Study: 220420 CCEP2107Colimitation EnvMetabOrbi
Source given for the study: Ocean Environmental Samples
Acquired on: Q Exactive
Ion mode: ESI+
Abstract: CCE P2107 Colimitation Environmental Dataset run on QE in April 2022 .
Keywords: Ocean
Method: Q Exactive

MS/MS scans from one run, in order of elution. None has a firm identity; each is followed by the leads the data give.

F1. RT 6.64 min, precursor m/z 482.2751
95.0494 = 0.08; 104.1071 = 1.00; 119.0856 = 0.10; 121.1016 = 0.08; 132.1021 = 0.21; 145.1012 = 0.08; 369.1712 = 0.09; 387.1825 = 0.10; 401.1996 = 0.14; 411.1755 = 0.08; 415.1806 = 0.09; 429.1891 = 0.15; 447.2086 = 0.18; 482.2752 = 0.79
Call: Tentative composition C25H40NO8+. Estimated probability 0.84.
Peak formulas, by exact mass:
  482.2752 precursor
  369.1712 C22H25O5+
  145.1012 C11H13+
  132.1021 C6H14NO2+
  121.1016 C9H13+
  119.0856 C9H11+
  104.1071 C5H14NO+
  95.0494 C6H7O+

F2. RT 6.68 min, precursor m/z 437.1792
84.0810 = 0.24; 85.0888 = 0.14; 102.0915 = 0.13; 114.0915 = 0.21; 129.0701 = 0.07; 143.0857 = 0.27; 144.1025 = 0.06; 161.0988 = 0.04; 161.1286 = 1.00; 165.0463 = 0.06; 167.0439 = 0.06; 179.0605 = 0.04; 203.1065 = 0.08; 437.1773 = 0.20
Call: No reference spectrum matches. No confident formula. Fragments with one fitting formula: 161.1286 C7H17N2O2+, 144.1025 C7H14NO2+, 143.0857 C11H11+, 129.0701 C10H9+, 114.0915 C6H12NO+, 102.0915 C5H12NO+, 84.0810 C5H10N+.

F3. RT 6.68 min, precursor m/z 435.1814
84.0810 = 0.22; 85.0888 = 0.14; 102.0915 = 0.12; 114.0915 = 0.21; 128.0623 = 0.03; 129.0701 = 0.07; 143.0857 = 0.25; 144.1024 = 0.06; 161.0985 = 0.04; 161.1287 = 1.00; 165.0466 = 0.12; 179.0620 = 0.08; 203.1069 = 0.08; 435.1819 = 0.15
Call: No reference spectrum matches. No confident formula. Fragments with one fitting formula: 161.1287 C7H17N2O2+, 144.1024 C7H14NO2+, 143.0857 C11H11+, 129.0701 C10H9+, 114.0915 C6H12NO+, 102.0915 C5H12NO+, 84.0810 C5H10N+.

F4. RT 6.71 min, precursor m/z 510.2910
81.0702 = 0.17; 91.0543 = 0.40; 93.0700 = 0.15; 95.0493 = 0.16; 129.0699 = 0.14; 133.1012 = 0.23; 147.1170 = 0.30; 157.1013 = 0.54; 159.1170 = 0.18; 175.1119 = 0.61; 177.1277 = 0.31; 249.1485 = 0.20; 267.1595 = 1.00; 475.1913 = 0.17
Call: Tentative composition C23H44NO11+. Estimated probability 0.75.
Peak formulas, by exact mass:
  267.1595 C15H23O4+
  249.1485 C15H21O3+
  177.1277 C12H17O+
  175.1119 C12H15O+
  159.1170 C12H15+
  157.1013 C12H13+
  147.1170 C11H15+
  129.0699 C10H9+
  95.0493 C6H7O+
  93.0700 C7H9+
  91.0543 C7H7+
  81.0702 C6H9+

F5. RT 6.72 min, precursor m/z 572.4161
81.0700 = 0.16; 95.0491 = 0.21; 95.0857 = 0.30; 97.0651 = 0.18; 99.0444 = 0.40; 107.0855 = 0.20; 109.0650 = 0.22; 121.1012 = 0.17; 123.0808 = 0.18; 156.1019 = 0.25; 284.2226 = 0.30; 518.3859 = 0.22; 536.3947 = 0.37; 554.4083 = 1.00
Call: C31H58NO8+; most likely C31H57NO8 as [M+H]+. No structure assigned. Estimated probability 0.77.
Peak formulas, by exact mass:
  536.3947 C31H54NO6+
  518.3859 C31H52NO5+
  284.2226 C16H30NO3+
  156.1019 C8H14NO2+
  123.0808 C8H11O+
  121.1012 C9H13+
  109.0650 C7H9O+
  107.0855 C8H11+
  99.0444 C5H7O2+
  97.0651 C6H9O+
  95.0857 C7H11+
  95.0491 C6H7O+
  81.0700 C6H9+

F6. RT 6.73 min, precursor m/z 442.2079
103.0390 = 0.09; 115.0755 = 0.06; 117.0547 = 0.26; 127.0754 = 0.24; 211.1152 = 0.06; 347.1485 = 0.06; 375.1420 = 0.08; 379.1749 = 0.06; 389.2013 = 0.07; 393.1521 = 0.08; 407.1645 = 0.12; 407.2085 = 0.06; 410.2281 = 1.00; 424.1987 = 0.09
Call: Tentative composition C21H32NO9+. Some main peaks are unassigned, so the spectrum may be mixed.

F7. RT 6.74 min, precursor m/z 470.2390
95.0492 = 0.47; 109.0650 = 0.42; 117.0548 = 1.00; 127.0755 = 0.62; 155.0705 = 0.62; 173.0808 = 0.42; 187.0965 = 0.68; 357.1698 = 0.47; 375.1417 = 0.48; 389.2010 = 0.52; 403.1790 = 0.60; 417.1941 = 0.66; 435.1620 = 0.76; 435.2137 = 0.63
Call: C23H36NO9+; most likely C23H32O9 as [M+NH4]+. No structure assigned. Estimated probability 0.81.
Peak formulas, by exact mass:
  357.1698 C21H25O5+
  187.0965 C9H15O4+
  173.0808 C8H13O4+
  155.0705 C8H11O3+
  127.0755 C7H11O2+
  117.0548 C5H9O3+
  109.0650 C7H9O+
  95.0492 C6H7O+

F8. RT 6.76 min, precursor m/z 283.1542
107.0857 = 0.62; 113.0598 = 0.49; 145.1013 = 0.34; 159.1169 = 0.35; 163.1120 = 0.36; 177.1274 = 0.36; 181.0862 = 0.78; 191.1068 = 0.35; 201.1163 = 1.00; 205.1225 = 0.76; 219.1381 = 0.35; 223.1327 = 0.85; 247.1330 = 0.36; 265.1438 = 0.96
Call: C15H23O5+; most likely C15H22O5 as [M+H]+. No structure assigned. Estimated probability 0.87.
Peak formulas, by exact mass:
  265.1438 C15H21O4+
  247.1330 C15H19O3+
  223.1327 C13H19O3+
  219.1381 C14H19O2+
  205.1225 C13H17O2+
  191.1068 C12H15O2+
  181.0862 C10H13O3+
  177.1274 C12H17O+
  163.1120 C11H15O+
  159.1169 C12H15+
  145.1013 C11H13+
  113.0598 C6H9O2+
  107.0857 C8H11+

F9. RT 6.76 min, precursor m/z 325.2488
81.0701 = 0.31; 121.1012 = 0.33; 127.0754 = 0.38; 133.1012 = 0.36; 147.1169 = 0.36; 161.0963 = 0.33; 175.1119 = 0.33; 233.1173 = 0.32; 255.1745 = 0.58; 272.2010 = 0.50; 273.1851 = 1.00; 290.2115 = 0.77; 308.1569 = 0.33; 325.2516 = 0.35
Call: Tentative composition C18H33N2O3+. This spectrum alone may not be enough to confirm it. Estimated probability 0.63.
Peak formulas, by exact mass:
  325.2516 precursor
  290.2115 C18H28NO2+
  272.2010 C18H26NO+
  175.1119 C12H15O+
  161.0963 C11H13O+
  147.1169 C11H15+
  127.0754 C7H11O2+
  121.1012 C9H13+
  81.0701 C6H9+

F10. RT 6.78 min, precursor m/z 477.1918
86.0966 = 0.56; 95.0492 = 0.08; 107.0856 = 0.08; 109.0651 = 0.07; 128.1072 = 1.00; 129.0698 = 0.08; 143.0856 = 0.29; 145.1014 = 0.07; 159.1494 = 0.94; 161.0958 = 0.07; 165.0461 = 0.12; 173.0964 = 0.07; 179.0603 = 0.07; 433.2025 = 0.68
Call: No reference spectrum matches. Formula candidates: C21H29N6O5S+ (97% of fragment height). Losses from the precursor: CO2 to 433.2025. Fragments with one fitting formula: 161.0958 C11H13O+, 159.1494 C8H19N2O+, 145.1014 C11H13+, 143.0856 C11H11+, 129.0698 C10H9+, 128.1072 C7H14NO+, 109.0651 C7H9O+, 107.0856 C8H11+, 95.0492 C6H7O+, 86.0966 C5H12N+.

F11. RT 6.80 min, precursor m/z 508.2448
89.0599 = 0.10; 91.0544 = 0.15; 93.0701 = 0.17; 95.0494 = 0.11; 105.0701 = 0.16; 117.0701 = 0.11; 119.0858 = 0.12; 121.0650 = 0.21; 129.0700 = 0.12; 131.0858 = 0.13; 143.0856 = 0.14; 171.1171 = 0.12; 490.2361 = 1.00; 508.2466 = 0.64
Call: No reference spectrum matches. Formula candidates: C31H33F3NO2+ (100% of fragment height). Fragments with one fitting formula: 171.1171 C13H15+, 143.0856 C11H11+, 131.0858 C10H11+, 129.0700 C10H9+, 121.0650 C8H9O+, 119.0858 C9H11+, 117.0701 C9H9+, 105.0701 C8H9+, 95.0494 C6H7O+, 93.0701 C7H9+, 91.0544 C7H7+, 89.0599 C4H9O2+.

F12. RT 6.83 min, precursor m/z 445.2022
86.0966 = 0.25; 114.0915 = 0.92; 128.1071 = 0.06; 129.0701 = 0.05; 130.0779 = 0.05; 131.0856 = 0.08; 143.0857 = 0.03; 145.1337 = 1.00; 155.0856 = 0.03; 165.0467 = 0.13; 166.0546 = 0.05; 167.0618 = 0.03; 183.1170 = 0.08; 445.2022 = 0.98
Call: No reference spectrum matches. Formula candidates: C22H35Cl2N2O3+ (97% of fragment height). Fragments with one fitting formula: 145.1337 C7H17N2O+, 131.0856 C10H11+, 128.1071 C7H14NO+, 114.0915 C6H12NO+, 86.0966 C5H12N+.

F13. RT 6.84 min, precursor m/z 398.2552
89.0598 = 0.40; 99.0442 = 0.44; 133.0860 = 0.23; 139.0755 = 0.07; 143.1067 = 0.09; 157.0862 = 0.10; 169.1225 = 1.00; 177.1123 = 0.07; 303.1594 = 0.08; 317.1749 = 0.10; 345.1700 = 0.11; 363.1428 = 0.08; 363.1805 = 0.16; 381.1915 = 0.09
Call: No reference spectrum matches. No confident formula. Fragments with one fitting formula: 169.1225 C10H17O2+, 157.0862 C8H13O3+, 143.1067 C8H15O2+, 139.0755 C8H11O2+, 99.0442 C5H7O2+, 89.0598 C4H9O2+.

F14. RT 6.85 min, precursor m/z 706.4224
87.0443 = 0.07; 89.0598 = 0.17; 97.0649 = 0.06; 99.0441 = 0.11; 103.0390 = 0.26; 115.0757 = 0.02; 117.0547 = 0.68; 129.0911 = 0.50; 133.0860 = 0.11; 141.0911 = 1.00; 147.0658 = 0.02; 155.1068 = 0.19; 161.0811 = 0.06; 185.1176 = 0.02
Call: C31H64NO16+; most likely C31H60O16 as [M+NH4]+. No structure assigned. A better scan would help confirm this. Estimated probability 0.86.
Peak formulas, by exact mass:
  161.0811 C7H13O4+
  155.1068 C9H15O2+
  141.0911 C8H13O2+
  129.0911 C7H13O2+
  117.0547 C5H9O3+
  103.0390 C4H7O3+
  99.0441 C5H7O2+
  97.0649 C6H9O+
  89.0598 C4H9O2+
  87.0443 C4H7O2+

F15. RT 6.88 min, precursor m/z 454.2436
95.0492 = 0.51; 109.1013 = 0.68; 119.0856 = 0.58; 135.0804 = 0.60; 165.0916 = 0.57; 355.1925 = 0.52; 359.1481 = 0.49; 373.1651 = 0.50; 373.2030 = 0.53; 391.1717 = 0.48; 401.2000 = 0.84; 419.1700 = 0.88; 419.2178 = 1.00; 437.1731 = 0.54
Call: C23H36NO8+; most likely C23H32O8 as [M+NH4]+. No structure assigned. Estimated probability 0.94.
Peak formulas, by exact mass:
  373.1651 C21H25O6+
  165.0916 C10H13O2+
  135.0804 C9H11O+
  119.0856 C9H11+
  109.1013 C8H13+
  95.0492 C6H7O+

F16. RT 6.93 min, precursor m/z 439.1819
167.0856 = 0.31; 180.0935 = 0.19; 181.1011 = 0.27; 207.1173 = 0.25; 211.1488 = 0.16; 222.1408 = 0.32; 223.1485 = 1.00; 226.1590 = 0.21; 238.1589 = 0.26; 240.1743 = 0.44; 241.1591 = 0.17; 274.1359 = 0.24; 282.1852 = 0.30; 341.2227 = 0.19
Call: Reads as calcium adduct ion (CaC13H34N3O9Na+). Estimated probability 0.54.

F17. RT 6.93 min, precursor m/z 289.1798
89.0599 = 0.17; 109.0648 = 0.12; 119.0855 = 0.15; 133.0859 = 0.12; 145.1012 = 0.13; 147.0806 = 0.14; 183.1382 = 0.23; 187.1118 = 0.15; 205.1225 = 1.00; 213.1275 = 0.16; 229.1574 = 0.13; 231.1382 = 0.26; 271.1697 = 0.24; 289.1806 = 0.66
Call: C18H25O3+; most likely C18H24O3 as [M+H]+. No structure assigned. Estimated probability 0.85.
Chance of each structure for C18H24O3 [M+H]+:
  CC(=O)C=CC=C(C)C=CC1=C(C)C(=O)C(O)CC1(C)C 0.10
  CC(C=CC1(O)C(C)=C(C2CC2)C(=O)CC1(C)C)=CC=O 0.03
  not listed 0.87
Peak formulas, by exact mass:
  289.1806 precursor
  271.1697 C18H23O2+
  231.1382 C15H19O2+
  213.1275 C15H17O+
  205.1225 C13H17O2+
  187.1118 C13H15O+
  183.1382 C11H19O2+
  147.0806 C10H11O+
  145.1012 C11H13+
  119.0855 C9H11+
  109.0648 C7H9O+

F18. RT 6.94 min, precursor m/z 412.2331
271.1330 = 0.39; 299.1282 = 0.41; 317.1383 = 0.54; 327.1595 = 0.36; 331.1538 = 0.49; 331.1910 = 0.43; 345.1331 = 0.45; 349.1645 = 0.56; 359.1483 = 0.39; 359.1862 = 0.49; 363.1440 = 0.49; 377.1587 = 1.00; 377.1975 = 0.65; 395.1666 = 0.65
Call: C21H34NO7+; most likely C21H30O7 as [M+NH4]+. No structure assigned. Estimated probability 0.96.
Peak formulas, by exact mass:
  377.1975 C21H29O6+
  359.1862 C21H27O5+
  349.1645 C19H25O6+
  331.1910 C20H27O4+
  331.1538 C19H23O5+
  327.1595 C20H23O4+
  317.1383 C18H21O5+
  299.1282 C18H19O4+

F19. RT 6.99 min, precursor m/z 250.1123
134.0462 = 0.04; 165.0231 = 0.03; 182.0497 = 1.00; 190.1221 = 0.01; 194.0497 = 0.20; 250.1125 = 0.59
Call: [M+H]+ of C11H15N5S; best candidate, uncertain: N-(3-methylbut-2-enyl)-2-methylsulfanyl-7H-purin-6-amine, CSc1nc(NCC=C(C)C)c2[nH]cnc2n1. Estimated probability 0.61.
Chance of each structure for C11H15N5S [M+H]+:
  N-(3-methylbut-2-enyl)-2-methylsulfanyl-7H-purin-6-amine, CSc1nc(NCC=C(C)C)c2[nH]cnc2n1 0.61
  not listed 0.39
Peak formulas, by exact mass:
  250.1125 precursor
  194.0497 C7H8N5S+
  182.0497 C6H8N5S+

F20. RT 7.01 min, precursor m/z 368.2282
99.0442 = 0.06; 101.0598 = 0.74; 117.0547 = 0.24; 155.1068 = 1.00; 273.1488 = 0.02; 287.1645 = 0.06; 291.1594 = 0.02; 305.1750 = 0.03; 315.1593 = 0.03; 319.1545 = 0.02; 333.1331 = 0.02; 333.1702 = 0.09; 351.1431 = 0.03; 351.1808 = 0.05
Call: C16H34NO8+; most likely C16H30O8 as [M+NH4]+. No structure assigned. Estimated probability 0.88.
Peak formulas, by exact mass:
  155.1068 C9H15O2+
  117.0547 C5H9O3+
  101.0598 C5H9O2+
  99.0442 C5H7O2+

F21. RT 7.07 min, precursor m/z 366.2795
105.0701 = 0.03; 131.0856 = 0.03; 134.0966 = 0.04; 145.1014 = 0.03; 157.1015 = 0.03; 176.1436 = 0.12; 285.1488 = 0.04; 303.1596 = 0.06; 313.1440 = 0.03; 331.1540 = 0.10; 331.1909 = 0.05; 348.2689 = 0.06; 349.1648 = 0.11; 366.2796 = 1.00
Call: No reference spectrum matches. No confident formula. Losses from the precursor: H2O to 348.2689. Fragments with one fitting formula: 157.1015 C12H13+, 145.1014 C11H13+, 134.0966 C9H12N+, 131.0856 C10H11+, 105.0701 C8H9+.

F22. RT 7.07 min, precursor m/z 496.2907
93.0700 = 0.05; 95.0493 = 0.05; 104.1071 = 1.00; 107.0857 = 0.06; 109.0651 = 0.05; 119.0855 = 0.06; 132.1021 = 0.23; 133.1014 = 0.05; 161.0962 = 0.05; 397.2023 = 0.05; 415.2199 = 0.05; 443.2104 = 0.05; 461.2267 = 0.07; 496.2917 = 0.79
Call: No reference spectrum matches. Formula candidates: C26H42NO8+ (91% of fragment height). Under C26H42NO8+: fragment formulas: 397.2023 C24H29O5+, 161.0962 C11H13O+, 119.0855 C9H11+, 109.0651 C7H9O+, 107.0857 C8H11+, 95.0493 C6H7O+, 93.0700 C7H9+.

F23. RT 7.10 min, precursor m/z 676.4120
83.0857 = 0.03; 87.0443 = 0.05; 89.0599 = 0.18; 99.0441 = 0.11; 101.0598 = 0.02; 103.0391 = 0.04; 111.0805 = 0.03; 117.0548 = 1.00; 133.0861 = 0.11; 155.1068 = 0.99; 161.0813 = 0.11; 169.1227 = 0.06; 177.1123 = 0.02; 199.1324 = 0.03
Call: Tentative composition C30H62NO15+. Estimated probability 0.56.
Peak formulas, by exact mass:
  169.1227 C10H17O2+
  161.0813 C7H13O4+
  155.1068 C9H15O2+
  117.0548 C5H9O3+
  103.0391 C4H7O3+
  99.0441 C5H7O2+
  89.0599 C4H9O2+
  87.0443 C4H7O2+

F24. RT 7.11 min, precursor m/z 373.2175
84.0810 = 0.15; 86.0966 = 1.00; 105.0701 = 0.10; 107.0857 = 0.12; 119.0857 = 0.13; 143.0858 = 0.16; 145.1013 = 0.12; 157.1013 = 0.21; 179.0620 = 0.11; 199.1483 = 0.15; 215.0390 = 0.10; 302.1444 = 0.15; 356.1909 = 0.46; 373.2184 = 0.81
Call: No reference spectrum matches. No confident formula. Losses from the precursor: NH3 to 356.1909. Fragments with one fitting formula: 157.1013 C12H13+, 145.1013 C11H13+, 143.0858 C11H11+, 119.0857 C9H11+, 107.0857 C8H11+, 105.0701 C8H9+, 86.0966 C5H12N+, 84.0810 C5H10N+.

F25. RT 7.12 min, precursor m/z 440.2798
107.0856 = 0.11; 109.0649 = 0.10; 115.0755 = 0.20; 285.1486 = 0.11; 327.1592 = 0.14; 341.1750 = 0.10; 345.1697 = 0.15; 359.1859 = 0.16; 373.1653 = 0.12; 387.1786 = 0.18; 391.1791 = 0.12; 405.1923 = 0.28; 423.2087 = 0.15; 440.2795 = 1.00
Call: Tentative composition C27H38NO4+. A better scan would help confirm this. Estimated probability 0.80.
Peak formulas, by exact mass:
  440.2795 precursor
  341.1750 C21H25O4+
  327.1592 C20H23O4+
  285.1486 C18H21O3+
  115.0755 C6H11O2+
  109.0649 C7H9O+
  107.0856 C8H11+

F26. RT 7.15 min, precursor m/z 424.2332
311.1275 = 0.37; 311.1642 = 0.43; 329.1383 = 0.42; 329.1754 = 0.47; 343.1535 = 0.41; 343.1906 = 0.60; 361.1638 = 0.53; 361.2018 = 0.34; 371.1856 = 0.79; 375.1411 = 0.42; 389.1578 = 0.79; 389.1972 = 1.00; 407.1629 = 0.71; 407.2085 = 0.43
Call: C22H34NO7+; most likely C22H30O7 as [M+NH4]+. No structure assigned. Estimated probability 0.89.
Peak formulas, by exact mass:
  389.1972 C22H29O6+
  371.1856 C22H27O5+
  361.2018 C21H29O5+
  343.1906 C21H27O4+
  343.1535 C20H23O5+
  329.1754 C20H25O4+
  329.1383 C19H21O5+
  311.1642 C20H23O3+
  311.1275 C19H19O4+

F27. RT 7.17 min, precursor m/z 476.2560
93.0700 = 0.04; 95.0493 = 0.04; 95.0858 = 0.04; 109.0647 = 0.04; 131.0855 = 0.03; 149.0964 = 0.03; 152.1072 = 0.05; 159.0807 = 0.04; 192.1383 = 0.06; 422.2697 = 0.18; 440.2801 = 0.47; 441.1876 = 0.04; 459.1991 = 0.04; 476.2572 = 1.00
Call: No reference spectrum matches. No confident formula. Losses from the precursor: HCl to 440.2801. Fragments with one fitting formula: 152.1072 C9H14NO+, 149.0964 C10H13O+, 131.0855 C10H11+, 109.0647 C7H9O+, 95.0858 C7H11+, 95.0493 C6H7O+, 93.0700 C7H9+.

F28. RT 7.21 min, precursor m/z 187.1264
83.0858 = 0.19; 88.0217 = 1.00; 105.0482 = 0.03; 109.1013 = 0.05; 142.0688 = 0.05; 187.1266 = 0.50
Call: Likely 3-cyclohexyl-1,1-dimethylthiourea, CN(C)C(=S)NC1CCCCC1 (C9H18N2S, [M+H]+). Estimated probability 0.75.
Chance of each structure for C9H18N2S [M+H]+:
  3-cyclohexyl-1,1-dimethylthiourea, CN(C)C(=S)NC1CCCCC1 0.75
  not listed 0.25
Peak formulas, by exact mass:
  187.1266 precursor
  142.0688 C7H12NS+
  109.1013 C8H13+
  88.0217 C3H6NS+
  83.0858 C6H11+ (piece *C1CCCCC1)

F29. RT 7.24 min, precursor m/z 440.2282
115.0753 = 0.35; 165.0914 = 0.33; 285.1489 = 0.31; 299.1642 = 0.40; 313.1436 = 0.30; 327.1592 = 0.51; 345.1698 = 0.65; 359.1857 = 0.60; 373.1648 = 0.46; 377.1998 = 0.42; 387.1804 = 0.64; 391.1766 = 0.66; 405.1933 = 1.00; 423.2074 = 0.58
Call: C22H34NO8+; most likely C22H30O8 as [M+NH4]+. No structure assigned. Estimated probability 0.93.
Peak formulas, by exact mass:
  391.1766 C21H27O7+
  387.1804 C22H27O6+
  373.1648 C21H25O6+
  359.1857 C21H27O5+
  345.1698 C20H25O5+
  327.1592 C20H23O4+
  313.1436 C19H21O4+
  299.1642 C19H23O3+
  165.0914 C10H13O2+
  115.0753 C6H11O2+
